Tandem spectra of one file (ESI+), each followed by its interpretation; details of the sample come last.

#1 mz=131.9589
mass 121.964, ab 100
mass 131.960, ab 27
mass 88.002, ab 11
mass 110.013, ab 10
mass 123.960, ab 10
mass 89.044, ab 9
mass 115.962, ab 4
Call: Likely inorganic or metal-containing ion. Retention 743 s.

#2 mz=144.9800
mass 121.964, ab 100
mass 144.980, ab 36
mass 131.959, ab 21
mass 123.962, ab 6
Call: Likely inorganic or metal-containing ion. This scan alone may not settle the call. Retention 743 s.

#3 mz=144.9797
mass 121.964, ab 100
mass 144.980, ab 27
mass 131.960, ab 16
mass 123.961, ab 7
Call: Likely inorganic or metal-containing ion. This scan alone may not settle the call. Retention 744 s.

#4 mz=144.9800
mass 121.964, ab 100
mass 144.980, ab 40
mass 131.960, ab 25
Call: Likely inorganic or metal-containing ion. Retention 745 s.

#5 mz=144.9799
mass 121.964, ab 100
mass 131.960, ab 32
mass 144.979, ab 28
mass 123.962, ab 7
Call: Likely inorganic or metal-containing ion. This scan alone may not settle the call. Retention 746 s.

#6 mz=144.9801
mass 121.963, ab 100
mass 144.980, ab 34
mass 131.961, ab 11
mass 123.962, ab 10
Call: Likely inorganic or metal-containing ion. This scan alone may not settle the call. Retention 747 s.

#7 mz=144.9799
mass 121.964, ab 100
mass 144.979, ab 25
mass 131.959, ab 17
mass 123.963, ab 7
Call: Likely inorganic or metal-containing ion. This scan alone may not settle the call. Retention 747 s.

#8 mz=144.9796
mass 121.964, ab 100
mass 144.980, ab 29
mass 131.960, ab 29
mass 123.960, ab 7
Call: Likely inorganic or metal-containing ion. This scan alone may not settle the call. Retention 748 s.

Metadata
Organism or sample type: Citrus sinensis
Instrument: maXis 4G
Extract: ethanol
Strain: Valencia orange
Material: leaf
Title: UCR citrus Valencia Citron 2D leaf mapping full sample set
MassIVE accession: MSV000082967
